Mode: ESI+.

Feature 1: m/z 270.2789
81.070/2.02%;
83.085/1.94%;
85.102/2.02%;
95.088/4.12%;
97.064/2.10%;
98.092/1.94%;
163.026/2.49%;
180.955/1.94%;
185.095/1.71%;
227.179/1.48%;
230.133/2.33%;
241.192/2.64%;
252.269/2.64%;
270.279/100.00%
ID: Ion formula probably C17H36NO+. RT = 8.1 min

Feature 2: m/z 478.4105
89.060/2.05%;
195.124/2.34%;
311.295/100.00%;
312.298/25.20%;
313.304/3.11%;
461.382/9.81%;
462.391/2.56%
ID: The ion is C26H56NO6+. Much of the strong signal is not assigned to this ion. RT = 8.2 min

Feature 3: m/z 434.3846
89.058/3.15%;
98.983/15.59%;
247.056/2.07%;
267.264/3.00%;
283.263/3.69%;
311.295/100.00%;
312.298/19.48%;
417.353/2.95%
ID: The ion is C24H52NO5+. Much of the strong signal is not assigned to this ion. RT = 8.2 min

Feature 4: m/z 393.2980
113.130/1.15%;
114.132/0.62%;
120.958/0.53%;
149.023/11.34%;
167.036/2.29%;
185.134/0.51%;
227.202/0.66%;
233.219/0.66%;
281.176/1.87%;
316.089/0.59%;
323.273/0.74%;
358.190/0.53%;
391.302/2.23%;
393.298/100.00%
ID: Ion formula probably C22H42NaO4+. This scan alone may not settle the call. RT = 8.3 min

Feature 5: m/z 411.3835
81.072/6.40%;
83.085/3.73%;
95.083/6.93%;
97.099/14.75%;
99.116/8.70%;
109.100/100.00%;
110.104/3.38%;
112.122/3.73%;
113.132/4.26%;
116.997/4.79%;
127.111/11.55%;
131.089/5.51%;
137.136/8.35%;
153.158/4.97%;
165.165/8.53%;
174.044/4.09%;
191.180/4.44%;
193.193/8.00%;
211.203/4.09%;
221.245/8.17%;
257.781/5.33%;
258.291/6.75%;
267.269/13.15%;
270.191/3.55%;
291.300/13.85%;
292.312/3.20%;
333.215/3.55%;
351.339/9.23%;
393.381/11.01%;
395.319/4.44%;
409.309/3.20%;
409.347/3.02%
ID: Ion C26H51O3+, likely [M+H]+ of C26H50O3; structure open. RT = 8.4 min.
Peak formulas, by exact mass: 99.116: C7H15+; 109.100: C8H13+; 113.132: C8H17+; 127.111: C8H15O+; 191.180: C14H23+

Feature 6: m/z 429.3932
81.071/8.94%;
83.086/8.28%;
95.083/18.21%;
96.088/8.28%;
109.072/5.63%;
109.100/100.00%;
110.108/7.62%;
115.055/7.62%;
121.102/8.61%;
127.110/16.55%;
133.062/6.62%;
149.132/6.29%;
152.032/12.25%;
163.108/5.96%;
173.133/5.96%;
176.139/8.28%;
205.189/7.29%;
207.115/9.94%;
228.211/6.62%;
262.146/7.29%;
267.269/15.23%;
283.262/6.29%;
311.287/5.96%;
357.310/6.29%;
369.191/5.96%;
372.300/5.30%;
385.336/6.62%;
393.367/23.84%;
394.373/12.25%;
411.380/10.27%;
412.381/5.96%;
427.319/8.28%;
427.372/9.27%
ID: Ion formula probably C26H53O4+. RT = 8.4 min.
Peak formulas, by exact mass: 83.086: C6H11+; 109.100: C8H13+; 121.102: C9H13+; 149.132: C11H17+; 267.269: C18H35O+; 283.262: C18H35O2+

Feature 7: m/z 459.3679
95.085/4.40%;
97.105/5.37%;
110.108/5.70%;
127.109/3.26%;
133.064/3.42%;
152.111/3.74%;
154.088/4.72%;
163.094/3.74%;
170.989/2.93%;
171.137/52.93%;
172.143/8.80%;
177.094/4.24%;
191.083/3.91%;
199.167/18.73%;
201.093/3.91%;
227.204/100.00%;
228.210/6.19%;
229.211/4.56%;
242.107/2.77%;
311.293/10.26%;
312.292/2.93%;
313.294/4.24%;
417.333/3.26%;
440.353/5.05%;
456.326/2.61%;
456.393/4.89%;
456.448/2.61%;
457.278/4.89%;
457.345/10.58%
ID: Ion formula probably C26H51O6+. This scan alone may not settle the call. Much of the strong signal is not assigned to this ion. RT = 8.4 min

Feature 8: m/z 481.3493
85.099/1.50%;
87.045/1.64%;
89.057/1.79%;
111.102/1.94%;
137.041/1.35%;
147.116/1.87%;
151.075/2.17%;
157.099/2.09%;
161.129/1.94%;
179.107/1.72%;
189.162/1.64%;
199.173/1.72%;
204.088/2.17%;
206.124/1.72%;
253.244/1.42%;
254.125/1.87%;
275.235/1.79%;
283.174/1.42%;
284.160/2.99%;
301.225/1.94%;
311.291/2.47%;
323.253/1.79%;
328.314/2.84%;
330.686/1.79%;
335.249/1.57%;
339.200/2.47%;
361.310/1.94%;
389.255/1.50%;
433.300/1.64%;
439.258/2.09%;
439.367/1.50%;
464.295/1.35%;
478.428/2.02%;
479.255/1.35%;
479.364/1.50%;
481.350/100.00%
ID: Ion formula probably C26H50NaO6+. Another ion of the same compound would help confirm this. RT = 8.4 min

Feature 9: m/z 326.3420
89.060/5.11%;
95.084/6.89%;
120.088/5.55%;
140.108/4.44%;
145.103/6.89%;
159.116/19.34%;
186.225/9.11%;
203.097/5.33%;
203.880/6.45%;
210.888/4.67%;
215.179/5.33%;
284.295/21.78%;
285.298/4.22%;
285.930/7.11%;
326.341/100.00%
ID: Ion formula probably C21H44NO+. RT = 8.4 min

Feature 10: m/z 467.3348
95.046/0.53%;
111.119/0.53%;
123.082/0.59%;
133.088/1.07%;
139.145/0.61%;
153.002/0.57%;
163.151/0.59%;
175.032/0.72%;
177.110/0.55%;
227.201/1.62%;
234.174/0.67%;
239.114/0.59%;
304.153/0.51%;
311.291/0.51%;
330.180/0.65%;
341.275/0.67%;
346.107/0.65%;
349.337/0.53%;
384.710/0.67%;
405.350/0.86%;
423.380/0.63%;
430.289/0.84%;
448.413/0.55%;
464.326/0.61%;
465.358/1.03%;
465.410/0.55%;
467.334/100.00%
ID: Ion formula probably C25H48NaO6+. Another ion of the same compound would help confirm this. RT = 8.5 min

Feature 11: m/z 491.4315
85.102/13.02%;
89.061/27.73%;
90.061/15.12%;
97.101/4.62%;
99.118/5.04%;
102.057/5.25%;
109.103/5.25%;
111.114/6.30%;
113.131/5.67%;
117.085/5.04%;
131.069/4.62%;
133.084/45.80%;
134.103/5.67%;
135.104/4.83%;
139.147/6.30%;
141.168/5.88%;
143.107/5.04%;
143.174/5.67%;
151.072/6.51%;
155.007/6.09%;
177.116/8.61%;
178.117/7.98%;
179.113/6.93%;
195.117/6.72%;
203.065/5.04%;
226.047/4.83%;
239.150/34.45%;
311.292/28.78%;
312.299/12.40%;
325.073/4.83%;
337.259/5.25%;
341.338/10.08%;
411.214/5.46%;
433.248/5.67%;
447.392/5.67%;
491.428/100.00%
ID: The ion is C28H59O6+. This scan alone may not settle the call. RT = 8.5 min

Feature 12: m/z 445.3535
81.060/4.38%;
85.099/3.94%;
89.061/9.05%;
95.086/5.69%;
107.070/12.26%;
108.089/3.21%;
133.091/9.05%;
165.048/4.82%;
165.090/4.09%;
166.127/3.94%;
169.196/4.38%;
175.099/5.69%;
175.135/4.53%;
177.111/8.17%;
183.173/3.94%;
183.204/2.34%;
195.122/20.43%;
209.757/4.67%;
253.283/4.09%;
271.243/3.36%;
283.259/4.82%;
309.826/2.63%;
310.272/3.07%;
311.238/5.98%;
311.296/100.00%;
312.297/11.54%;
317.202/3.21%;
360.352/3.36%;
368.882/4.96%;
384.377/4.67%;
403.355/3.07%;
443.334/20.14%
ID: Ion formula probably C25H49O6+. This scan alone may not settle the call. RT = 8.5 min

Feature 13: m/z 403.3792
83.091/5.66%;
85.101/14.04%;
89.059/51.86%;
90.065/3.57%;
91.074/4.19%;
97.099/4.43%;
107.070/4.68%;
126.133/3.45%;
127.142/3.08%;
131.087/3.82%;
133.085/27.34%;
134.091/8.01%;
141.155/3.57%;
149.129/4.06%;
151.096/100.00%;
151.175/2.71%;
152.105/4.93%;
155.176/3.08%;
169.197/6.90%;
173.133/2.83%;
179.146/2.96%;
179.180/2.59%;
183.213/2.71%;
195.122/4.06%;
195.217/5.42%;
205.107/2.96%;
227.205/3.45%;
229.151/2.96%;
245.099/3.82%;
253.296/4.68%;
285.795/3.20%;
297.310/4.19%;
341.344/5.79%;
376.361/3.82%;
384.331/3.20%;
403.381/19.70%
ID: Ion C24H51O4+, likely [M+H]+ of C24H50O4; structure open. This scan alone may not settle the call. RT = 8.6 min.
Peak formulas, by exact mass: 85.101: C6H13+; 107.070: C4H11O3+; 151.096: C6H15O4+; 403.381: C24H51O4+ (precursor)
Possible structures for C24H50O4 [M+H]+ (probability): 0.31 2-[2-(2-octadecoxyethoxy)ethoxy]ethanol, CCCCCCCCCCCCCCCCCCOCCOCCOCCO; 0.69 something else

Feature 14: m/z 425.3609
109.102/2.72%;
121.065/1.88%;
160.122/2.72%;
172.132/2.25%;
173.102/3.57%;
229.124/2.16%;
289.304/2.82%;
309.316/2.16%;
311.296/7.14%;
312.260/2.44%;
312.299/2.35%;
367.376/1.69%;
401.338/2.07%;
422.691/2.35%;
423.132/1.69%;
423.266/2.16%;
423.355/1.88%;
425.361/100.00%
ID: Ion formula probably C26H49O4+. This scan alone may not settle the call. RT = 8.6 min

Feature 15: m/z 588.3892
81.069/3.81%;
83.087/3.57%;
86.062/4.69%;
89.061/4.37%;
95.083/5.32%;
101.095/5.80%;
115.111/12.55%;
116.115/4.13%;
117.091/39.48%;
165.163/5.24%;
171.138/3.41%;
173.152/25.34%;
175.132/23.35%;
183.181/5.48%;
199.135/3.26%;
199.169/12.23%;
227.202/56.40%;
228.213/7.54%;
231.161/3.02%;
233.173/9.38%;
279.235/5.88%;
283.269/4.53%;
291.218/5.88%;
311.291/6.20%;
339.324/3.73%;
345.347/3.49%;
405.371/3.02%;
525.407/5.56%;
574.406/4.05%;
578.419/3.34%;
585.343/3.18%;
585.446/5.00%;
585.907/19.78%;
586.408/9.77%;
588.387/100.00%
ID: Ion formula probably C34H54NO7+. This scan alone may not settle the call. RT = 8.6 min

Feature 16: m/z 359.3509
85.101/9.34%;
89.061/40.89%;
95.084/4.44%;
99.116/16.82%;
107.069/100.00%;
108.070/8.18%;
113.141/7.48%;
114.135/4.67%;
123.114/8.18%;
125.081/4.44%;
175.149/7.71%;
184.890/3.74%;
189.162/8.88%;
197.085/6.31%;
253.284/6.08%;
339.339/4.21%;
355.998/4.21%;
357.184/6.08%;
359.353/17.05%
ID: The ion is C22H47O3+. This scan alone may not settle the call. RT = 8.6 min

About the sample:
Organism: Homo sapiens
MS platform: maXis impact HD
Extract: 90% ethanol-water
Material: stool (fecal swab)
Method: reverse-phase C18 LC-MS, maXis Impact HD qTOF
Data set: American Gut Phase 1 - Metabolomics
Tags: human, stool, fecal, metabolome
